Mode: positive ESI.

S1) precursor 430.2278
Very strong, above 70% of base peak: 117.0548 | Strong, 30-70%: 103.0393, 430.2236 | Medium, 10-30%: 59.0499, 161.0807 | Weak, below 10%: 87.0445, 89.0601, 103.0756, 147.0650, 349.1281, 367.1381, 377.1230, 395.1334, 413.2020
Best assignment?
[M+NH4]+ of C17H32O11, probably COC(=O)COCCOCCOCCOCCOCCOCCOCC(=O)O. tR 223 s.
Candidates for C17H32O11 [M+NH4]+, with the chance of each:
  COC(=O)COCCOCCOCCOCCOCCOCCOCC(=O)O: 0.72
  none of these: 0.28

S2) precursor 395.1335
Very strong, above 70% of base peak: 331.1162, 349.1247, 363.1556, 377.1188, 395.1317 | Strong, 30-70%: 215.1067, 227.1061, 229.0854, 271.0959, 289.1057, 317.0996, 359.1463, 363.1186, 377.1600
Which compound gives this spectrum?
Likely formula C19H22O9 ([M+H]+, ion C19H23O9+). tR 229 s.

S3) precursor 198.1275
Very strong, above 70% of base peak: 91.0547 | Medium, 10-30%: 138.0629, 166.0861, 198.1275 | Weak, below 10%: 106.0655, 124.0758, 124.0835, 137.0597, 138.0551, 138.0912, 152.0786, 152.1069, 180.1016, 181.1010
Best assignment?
Ion formula probably C14H16N+. This spectrum alone may not be enough to confirm it. tR 221 s.

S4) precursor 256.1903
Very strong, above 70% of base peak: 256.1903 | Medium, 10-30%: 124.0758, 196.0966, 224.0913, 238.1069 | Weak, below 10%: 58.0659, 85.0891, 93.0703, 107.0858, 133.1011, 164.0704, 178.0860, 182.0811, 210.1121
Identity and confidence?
Ion formula probably C14H26NO3+. This spectrum alone may not be enough to confirm it. tR 228 s.

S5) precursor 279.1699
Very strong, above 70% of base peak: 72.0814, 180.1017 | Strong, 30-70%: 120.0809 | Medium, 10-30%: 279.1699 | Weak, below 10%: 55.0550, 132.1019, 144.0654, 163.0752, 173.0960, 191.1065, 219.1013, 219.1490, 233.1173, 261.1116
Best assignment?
Main product ions: 180.1017 C10H14NO2+, 120.0809 C8H10N+, 72.0814 C4H10N+. [M+H]+ of C15H22N2O3; a weak lead is COC(=O)C(Cc1ccccc1)NC(=O)C(N)C(C)C or something close to it. tR 226 s.
Candidates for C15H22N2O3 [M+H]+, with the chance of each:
  COC(=O)C(Cc1ccccc1)NC(=O)C(N)C(C)C: 0.57
  methyl 2-(2-aminopentanoylamino)-3-phenylpropanoate, CCCC(N)C(=O)NC(Cc1ccccc1)C(=O)OC: 0.08
  none of these: 0.35

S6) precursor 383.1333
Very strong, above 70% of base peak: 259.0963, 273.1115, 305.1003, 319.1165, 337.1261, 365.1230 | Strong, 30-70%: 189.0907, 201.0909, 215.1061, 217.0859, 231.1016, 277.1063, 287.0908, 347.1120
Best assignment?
Losses from the precursor: H2O to 365.1230. Peaks explained: 365.1230 C18H21O8+, 259.0963 C15H15O4+. Likely formula C18H22O9 ([M+H]+, ion C18H23O9+). tR 218 s.

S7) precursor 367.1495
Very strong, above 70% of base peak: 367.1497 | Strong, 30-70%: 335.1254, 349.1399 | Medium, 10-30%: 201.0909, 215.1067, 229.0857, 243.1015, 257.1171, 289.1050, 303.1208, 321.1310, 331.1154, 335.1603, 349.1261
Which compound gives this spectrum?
Losses from the precursor: H2O to 349.1399, CH4O to 335.1254. Ion formula probably C17H23N2O7+. This spectrum alone may not be enough to confirm it. tR 217 s.

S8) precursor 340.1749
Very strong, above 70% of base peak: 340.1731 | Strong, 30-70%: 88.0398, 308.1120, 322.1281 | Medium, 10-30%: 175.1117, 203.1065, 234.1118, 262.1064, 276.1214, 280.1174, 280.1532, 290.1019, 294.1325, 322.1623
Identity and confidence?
Low-mass fragments fit 88.0398 C3H6NO2+. tR 218 s.

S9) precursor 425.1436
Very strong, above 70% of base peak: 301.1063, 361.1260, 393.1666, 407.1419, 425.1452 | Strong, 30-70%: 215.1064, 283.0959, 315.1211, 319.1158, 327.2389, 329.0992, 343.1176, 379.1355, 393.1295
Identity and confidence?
Ion formula probably C20H25O10+. This scan alone may not settle the call. tR 219 s.

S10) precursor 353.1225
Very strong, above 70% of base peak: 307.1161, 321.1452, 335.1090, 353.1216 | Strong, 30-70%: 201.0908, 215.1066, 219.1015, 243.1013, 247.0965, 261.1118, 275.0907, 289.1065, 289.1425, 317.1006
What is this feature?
Losses from the precursor: CH2O2 + H2O to 289.1065. The ion is C17H21O8+. tR 217 s.

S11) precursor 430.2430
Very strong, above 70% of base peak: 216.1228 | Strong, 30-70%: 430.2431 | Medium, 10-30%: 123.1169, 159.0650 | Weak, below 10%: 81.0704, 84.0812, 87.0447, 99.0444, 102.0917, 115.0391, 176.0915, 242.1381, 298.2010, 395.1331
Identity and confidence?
Fragment formulas: 216.1228 C10H18NO4+, 159.0650 C7H11O4+, 123.1169 C9H15+, 115.0391 C5H7O3+. [M+H]+ of C21H35NO8, probably COC(=O)CCC(=O)OCCN1C(C)(C)CC(OC(=O)CCC(=O)OC)CC1(C)C. tR 233 s.
Candidates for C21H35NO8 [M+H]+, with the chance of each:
  COC(=O)CCC(=O)OCCN1C(C)(C)CC(OC(=O)CCC(=O)OC)CC1(C)C: 0.77
  none of these: 0.23

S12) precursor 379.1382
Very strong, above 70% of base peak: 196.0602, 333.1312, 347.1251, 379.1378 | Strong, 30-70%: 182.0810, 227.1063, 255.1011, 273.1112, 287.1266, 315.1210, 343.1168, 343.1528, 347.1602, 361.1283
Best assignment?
Losses from the precursor: H2O to 361.1283. The ion is C19H23O8+. This scan alone may not settle the call. tR 230 s.

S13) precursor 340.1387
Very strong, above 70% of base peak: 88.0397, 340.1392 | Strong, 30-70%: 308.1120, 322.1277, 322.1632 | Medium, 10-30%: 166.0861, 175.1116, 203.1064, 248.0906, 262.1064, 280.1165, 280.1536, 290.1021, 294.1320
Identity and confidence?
Likely formula C16H21NO7 ([M+H]+, ion C16H22NO7+). tR 217 s.

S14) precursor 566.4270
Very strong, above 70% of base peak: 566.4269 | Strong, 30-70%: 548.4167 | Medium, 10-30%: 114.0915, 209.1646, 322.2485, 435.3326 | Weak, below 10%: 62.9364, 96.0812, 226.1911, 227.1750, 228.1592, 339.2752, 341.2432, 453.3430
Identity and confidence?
Tentatively O=C1CCCCCNC(=O)CCCCCNC(=O)CCCCCNC(=O)CCCCCNC(=O)CCCCCN1 (C30H55N5O5, [M+H]+). tR 232 s.
Candidates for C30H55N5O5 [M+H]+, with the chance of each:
  O=C1CCCCCNC(=O)CCCCCNC(=O)CCCCCNC(=O)CCCCCNC(=O)CCCCCN1: 0.58
  none of these: 0.42

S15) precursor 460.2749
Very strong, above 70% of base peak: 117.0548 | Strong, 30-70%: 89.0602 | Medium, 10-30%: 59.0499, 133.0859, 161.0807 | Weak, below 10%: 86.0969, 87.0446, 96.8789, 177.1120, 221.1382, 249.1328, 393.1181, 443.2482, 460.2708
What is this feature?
[M+NH4]+ of C19H38O11, probably COC(=O)COCCOCCOCCOCCOCCOCCOCCOCCO. tR 227 s.
Candidates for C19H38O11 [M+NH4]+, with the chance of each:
  COC(=O)COCCOCCOCCOCCOCCOCCOCCOCCO: 0.73
  O=C(O)CCOCCOCCOCCOCCOCCOCCOCCOCCO: 0.05
  none of these: 0.22

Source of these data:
Source given for the study: environmental samples
MS platform: QExactive+
Treatment: DOM plus low algal extract (5 ug)
Material: seawater DOM extract (SPE PPL) mixed with algal extract
Study: DOM LCMS Interlab Ring Trial - Lab 9
